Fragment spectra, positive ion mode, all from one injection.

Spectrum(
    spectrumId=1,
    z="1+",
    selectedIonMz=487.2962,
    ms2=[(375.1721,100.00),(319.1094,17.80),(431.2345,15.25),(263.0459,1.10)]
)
Tentatively CC(C)(C)c1cc2c(c(C(C)(C)C)c1)OP(=O)(O)Oc1c(cc(C(C)(C)C)cc1C(C)(C)C)C2 (C29H43O4P, [M+H]+). Likely class: Organic phosphoric acids and derivatives. It comes off at 480 s.
Fragment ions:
431.2345: C25H36O4P+
375.1721: C21H28O4P+
319.1094: C17H20O4P+
Structure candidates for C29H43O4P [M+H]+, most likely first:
CC(C)(C)c1cc2c(c(C(C)(C)C)c1)OP(=O)(O)Oc1c(cc(C(C)(C)C)cc1C(C)(C)C)C2 0.54
CC(C)(C)c1ccc2c(C(C)(C)C)c1Cc1c(C(C)(C)C)ccc(c1C(C)(C)C)OP(=O)(O)O2 0.04
COP1(=O)Oc2c(cc(C(C)(C)C)cc2C(C)(C)C)-c2cc(C(C)(C)C)cc(C(C)(C)C)c2O1 0.04
CC(C)(C)c1cc2c(c(C(C)(C)C)c1)Cc1c(cc(C(C)(C)C)cc1C(C)(C)C)OP(=O)(O)O2 0.04
something else 0.34

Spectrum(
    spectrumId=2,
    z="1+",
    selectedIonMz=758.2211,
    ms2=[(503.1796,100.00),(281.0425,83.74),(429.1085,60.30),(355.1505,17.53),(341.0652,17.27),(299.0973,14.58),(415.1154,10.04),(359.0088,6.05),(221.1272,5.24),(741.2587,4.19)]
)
Likely siloxane background ion. This scan alone may not settle the call. It comes off at 487 s.

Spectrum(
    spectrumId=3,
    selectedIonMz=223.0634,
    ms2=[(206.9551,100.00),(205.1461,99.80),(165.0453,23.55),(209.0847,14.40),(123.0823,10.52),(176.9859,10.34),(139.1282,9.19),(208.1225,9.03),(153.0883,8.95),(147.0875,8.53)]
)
Likely siloxane background ion. This scan alone may not settle the call. It comes off at 494 s.

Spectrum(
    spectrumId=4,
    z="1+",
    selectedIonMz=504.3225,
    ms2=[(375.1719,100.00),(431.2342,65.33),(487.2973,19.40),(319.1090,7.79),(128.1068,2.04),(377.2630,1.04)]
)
Best ion formula, uncertain: C29H47NO4P+. It comes off at 497 s.
Fragment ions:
487.2973: C29H44O4P+
431.2342: C25H36O4P+
375.1719: C21H28O4P+
319.1090: C17H20O4P+
Structure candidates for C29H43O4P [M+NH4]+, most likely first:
CC(C)(C)c1cc2c(c(C(C)(C)C)c1)OP(=O)(O)Oc1c(cc(C(C)(C)C)cc1C(C)(C)C)C2 0.47
something else 0.53

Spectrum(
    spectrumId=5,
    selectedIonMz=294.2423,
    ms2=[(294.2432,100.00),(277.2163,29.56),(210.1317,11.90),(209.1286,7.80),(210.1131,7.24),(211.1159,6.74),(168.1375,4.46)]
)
A weak lead: FA 18:3;O amide, C18H31NO2, [M+H]+. This scan alone may not settle the call. It comes off at 499 s.
Fragment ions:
294.2432: precursor
277.2163: C18H29O2+
168.1375: C10H18NO+

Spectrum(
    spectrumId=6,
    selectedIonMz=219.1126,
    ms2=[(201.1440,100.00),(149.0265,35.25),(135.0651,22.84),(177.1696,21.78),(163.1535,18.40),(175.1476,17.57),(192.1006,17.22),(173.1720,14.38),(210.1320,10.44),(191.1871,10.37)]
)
Best ion formula, uncertain: C12H15N2O2+. Much of the strong signal is not assigned to this ion. It comes off at 501 s.

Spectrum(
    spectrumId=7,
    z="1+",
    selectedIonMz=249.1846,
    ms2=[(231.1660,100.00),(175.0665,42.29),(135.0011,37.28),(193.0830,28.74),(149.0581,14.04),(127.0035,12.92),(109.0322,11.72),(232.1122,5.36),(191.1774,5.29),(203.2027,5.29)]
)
Ion formula C16H25O2+; adduct and structure open. This scan alone may not settle the call. Much of the strong signal is not assigned to this ion. It comes off at 507 s.

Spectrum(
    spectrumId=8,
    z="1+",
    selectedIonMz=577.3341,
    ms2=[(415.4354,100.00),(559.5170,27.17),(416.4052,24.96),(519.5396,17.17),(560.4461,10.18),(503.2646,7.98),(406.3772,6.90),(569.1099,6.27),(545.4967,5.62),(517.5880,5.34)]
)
Ion formula C30H50NaO9+; adduct and structure open. This scan alone may not settle the call. It comes off at 520 s.

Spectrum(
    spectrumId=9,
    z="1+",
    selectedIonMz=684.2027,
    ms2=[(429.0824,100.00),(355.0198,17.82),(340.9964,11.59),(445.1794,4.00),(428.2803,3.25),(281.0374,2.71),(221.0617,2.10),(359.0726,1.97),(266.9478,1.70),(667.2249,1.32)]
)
Likely siloxane background ion. This scan alone may not settle the call. It comes off at 533 s.

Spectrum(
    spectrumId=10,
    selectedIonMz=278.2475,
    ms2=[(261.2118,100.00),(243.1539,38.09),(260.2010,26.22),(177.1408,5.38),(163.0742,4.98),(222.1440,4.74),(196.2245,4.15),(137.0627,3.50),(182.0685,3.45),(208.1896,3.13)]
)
Ion formula C18H32NO+; adduct and structure open. This scan alone may not settle the call. Much of the strong signal is not assigned to this ion. It comes off at 542 s.

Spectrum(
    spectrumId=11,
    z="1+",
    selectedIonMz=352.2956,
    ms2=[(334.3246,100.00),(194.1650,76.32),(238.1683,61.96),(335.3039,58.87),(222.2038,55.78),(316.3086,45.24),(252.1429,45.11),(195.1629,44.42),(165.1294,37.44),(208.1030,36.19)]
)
Best ion formula, uncertain: C20H38N3O2+. This scan alone may not settle the call. Much of the strong signal is not assigned to this ion. It comes off at 545 s.

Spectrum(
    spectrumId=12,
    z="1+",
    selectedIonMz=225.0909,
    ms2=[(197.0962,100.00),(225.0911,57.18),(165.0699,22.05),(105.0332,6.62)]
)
Tentatively methyl 2-hydroxy-2,2-diphenylacetate, COC(=O)C(O)(c1ccccc1)c1ccccc1 (C15H14O3, [M+H-H2O]+). It comes off at 546 s.
Fragment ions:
225.0911: precursor
197.0962: C14H13O+
165.0699: C13H9+
105.0332: C7H5O+
Structure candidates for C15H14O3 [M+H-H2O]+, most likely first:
methyl 2-hydroxy-2,2-diphenylacetate, COC(=O)C(O)(c1ccccc1)c1ccccc1 0.69
something else 0.31

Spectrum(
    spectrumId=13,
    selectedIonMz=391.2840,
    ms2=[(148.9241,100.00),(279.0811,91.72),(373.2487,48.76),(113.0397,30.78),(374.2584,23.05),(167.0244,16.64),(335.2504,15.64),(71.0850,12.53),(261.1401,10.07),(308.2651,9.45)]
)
Best ion formula, uncertain: C24H39O4+. This scan alone may not settle the call. It comes off at 551 s.

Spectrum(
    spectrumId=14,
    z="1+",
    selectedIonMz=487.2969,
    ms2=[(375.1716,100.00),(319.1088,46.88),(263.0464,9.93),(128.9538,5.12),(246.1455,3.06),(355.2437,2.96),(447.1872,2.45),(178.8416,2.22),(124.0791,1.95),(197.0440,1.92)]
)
Tentatively CC(C)(C)c1cc2c(c(C(C)(C)C)c1)OP(=O)(O)Oc1c(cc(C(C)(C)C)cc1C(C)(C)C)C2 (C29H43O4P, [M+H]+). Likely class: Organic phosphoric acids and derivatives. It comes off at 551 s.
Fragment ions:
375.1716: C21H28O4P+
319.1088: C17H20O4P+
263.0464: C13H12O4P+
Structure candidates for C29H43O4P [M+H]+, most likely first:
CC(C)(C)c1cc2c(c(C(C)(C)C)c1)OP(=O)(O)Oc1c(cc(C(C)(C)C)cc1C(C)(C)C)C2 0.53
CC(C)(C)c1ccc2c(C(C)(C)C)c1Cc1c(C(C)(C)C)ccc(c1C(C)(C)C)OP(=O)(O)O2 0.04
COP1(=O)Oc2c(cc(C(C)(C)C)cc2C(C)(C)C)-c2cc(C(C)(C)C)cc(C(C)(C)C)c2O1 0.04
CC(C)(C)c1cc2c(c(C(C)(C)C)c1)Cc1c(cc(C(C)(C)C)cc1C(C)(C)C)OP(=O)(O)O2 0.04
something else 0.35

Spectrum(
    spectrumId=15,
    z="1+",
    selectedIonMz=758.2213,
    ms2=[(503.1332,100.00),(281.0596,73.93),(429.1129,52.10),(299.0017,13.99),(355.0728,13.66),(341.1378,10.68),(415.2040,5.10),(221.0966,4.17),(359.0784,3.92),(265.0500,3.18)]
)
Likely siloxane background ion. This scan alone may not settle the call. It comes off at 554 s.

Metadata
Organism: Homo sapiens
Instrument: LTQ Orbitrap Velos
Treatment: MERS-CoV delta16 mutant infection
Material: Calu-3 2B4 cells
Time: 12 hours
Method: lipidomics, positive mode
Title: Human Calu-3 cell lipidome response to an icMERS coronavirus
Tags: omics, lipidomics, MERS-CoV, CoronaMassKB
